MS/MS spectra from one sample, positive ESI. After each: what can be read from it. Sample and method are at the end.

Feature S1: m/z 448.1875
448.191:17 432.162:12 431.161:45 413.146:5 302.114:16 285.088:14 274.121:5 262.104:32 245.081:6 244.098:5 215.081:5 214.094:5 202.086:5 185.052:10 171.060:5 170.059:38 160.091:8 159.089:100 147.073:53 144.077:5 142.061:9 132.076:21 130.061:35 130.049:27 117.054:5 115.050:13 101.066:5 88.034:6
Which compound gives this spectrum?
Losses from the precursor: NH3 to 431.161. Low-mass fragments fit 130.049 C5H8NO3+, 117.054 C5H9O3+. Retention 0.7 min.

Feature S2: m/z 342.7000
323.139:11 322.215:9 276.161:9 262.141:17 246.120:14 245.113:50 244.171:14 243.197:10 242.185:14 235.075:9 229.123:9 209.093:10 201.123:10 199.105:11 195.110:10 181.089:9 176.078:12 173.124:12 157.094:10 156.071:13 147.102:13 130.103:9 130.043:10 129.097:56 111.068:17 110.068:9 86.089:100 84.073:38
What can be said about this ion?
No confident match or formula. Retention 0.8 min.

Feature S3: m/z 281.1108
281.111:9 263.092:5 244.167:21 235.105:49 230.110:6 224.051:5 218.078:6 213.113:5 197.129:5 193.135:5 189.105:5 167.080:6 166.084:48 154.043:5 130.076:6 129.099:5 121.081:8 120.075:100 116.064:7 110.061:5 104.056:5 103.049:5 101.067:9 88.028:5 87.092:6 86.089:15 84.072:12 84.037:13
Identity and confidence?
Ion formula probably C13H17N2O5+. A better scan would help confirm this. Much of the strong signal is not assigned to this ion. Retention 1.0 min.

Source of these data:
Organism listed for the study: Homo sapiens
Mass spectrometer: maXis
Setting: aerobic
Extract: SPE, 100% methanol elution
Material: culture supernatant
Strain: Campylobacter upsaliensis JV21
Medium: tryptic soy broth
Method: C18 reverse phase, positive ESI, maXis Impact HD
Study: HMP cultures full set
Tags: bacteria, cultures, gut
